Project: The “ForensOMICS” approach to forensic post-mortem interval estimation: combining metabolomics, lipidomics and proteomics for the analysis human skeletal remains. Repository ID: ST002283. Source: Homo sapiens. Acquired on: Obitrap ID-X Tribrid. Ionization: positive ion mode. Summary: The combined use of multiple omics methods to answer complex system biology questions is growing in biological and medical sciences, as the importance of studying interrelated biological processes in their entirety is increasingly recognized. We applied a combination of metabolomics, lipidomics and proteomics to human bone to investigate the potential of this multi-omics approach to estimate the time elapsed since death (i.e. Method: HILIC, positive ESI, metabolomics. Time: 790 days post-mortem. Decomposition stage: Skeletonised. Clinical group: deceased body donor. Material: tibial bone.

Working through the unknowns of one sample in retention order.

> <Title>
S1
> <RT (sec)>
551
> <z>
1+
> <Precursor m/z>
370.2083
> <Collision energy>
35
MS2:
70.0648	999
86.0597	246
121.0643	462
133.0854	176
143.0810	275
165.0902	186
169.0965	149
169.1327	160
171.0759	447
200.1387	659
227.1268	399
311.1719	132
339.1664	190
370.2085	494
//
Precursor loses CH5N to 339.1664. No confident formula. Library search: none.

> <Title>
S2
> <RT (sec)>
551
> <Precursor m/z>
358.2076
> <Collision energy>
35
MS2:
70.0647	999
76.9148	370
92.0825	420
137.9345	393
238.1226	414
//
Composition C15H28N5O5+; not identified further. Another ion of the same compound would help confirm this.

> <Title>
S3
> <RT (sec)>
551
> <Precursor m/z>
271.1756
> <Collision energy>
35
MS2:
56.9522	115
70.0647	571 <C4H8N+>
75.9087	98
78.8999	103
84.0804	254 <C5H10N+>
84.9086	90
98.0596	999 <C5H8NO+>
126.0542	166 <C6H8NO2+>
129.1019	195 <C6H13N2O+>
212.1104	240
236.1387	413 <C12H18N3O2+>
271.1752	258 <C12H23N4O3+ precursor>
//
C12H23N4O3+; most likely C12H22N4O3 as [M+H]+. No structure assigned. Confidence 0.79.
Ranked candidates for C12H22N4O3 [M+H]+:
  20% NCCCCC(NC(=O)C1CCCN1C=O)C(N)=O (in silico)
  80% not listed

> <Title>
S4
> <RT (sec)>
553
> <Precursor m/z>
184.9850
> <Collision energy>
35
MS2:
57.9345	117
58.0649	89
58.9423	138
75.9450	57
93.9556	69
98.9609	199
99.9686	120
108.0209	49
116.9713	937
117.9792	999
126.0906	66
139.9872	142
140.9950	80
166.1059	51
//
Likely inorganic or metal-containing ion. Confidence 0.80.

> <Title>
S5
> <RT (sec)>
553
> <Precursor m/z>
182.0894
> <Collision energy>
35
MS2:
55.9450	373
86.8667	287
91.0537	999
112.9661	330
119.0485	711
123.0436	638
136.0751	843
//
Composition C6H13N3NaO2+; not identified further. Another ion of the same compound would help confirm this. Some main peaks are unassigned, so the spectrum may be mixed. The spectrum may be mixed.

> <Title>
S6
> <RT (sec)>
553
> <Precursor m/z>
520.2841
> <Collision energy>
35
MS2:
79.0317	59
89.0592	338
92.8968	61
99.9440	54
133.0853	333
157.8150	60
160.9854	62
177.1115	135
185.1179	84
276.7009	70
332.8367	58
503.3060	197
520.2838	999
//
No confident formula. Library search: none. The spectrum may be mixed.

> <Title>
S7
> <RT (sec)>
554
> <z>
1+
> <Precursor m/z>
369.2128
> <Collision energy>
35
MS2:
65.0550	49
70.0647	999 <C4H8N+>
116.0701	290 <C5H10NO2+>
166.9548	59
169.1328	760 <C9H17N2O+>
172.8685	61
173.0913	488 <C7H13N2O3+>
197.1275	175 <C10H17N2O2+>
213.2339	55
242.8347	54
254.1493	132 <C12H20N3O3+>
282.1448	117 <C15H22O5+•>
333.7936	59
369.2131	156 <C17H29N4O5+ precursor>
//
[M+H]+ of C17H28N4O5; probably Pro-Val-Gly-Pro, CC(C)C(NC(=O)C1CCCN1)C(=O)NCC(=O)N1CCCC1C(=O)O or a near isomer. Confidence 0.72.
Ranked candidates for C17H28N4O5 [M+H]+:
  72% Pro-Val-Gly-Pro, CC(C)C(NC(=O)C1CCCN1)C(=O)NCC(=O)N1CCCC1C(=O)O
  28% not listed

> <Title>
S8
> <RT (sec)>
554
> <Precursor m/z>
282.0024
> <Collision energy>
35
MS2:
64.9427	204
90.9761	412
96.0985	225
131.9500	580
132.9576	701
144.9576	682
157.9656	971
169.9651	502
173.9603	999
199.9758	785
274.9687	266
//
Likely inorganic or metal-containing ion. Confidence 0.80.

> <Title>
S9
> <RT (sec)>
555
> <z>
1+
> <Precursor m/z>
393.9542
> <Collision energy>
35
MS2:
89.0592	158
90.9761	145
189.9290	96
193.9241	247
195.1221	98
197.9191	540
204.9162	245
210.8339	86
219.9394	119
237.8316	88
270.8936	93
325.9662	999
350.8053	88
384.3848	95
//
Likely inorganic or metal-containing ion. Confidence 0.80.

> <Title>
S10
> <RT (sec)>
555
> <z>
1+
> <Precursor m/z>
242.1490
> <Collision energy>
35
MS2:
63.0454	50
65.0144	50
67.0216	54
70.0647	999 <C4H8N+>
88.0752	150 <C4H10NO+>
127.0860	781 <C6H11N2O+>
155.0808	475 <C7H11N2O2+>
182.9460	53
185.1276	132 <C9H17N2O2+>
192.2020	55
197.1330	66
197.8704	56
225.1228	80 <C11H17N2O3+>
242.1491	69 <C11H20N3O3+ precursor>
//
[M+H]+ of C11H19N3O3; a weak lead is NCC(=O)N1CCCC1C(=O)N1CCOCC1 or something close to it. Confidence 0.53.
Ranked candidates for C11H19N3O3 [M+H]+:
  53% NCC(=O)N1CCCC1C(=O)N1CCOCC1
  47% not listed

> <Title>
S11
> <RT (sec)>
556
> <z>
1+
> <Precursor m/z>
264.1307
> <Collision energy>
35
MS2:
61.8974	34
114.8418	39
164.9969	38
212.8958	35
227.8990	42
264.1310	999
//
Composition C11H19N3NaO3+; not identified further. Another ion of the same compound would help confirm this.

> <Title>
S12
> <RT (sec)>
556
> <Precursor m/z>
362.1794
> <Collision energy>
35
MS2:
112.1539	10
123.0663	11 <C5H7N4+>
194.0894	15 <C7H13N3NaO2+>
204.0736	15 <C8H11N3NaO2+>
220.1046	14 <C9H15N3NaO2+>
265.1260	25 <C10H18N4NaO3+>
344.1682	34 <C15H23N5NaO3+>
362.1788	999 <C15H25N5NaO4+ precursor>
//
Tentative composition C15H25N5NaO4+. A better scan would help confirm this. Confidence 0.72.
Ranked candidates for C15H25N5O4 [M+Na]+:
  12% CC(NC(=O)C1CCCN1)C(=O)N1CCCC1C(=O)NCC(N)=O (in silico)
  88% not listed

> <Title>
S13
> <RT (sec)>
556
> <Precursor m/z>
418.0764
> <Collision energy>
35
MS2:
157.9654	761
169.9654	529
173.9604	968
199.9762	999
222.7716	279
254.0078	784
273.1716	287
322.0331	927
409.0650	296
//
Probably not a sample metabolite as such: iron adduct ion, FeC12H26O12+. Confidence 0.80.

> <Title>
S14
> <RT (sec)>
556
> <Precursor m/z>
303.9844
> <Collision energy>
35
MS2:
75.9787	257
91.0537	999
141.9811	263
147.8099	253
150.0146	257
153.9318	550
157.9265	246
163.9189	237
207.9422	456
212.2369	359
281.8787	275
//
Likely inorganic or metal-containing ion. Confidence 0.65.

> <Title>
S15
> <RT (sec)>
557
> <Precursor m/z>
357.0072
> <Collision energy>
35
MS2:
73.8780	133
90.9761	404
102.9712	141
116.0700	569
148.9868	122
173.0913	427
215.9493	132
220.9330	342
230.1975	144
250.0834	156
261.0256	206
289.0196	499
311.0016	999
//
Precursor loses CH2O2 to 311.0016. No confident formula. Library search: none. The spectrum may be mixed.
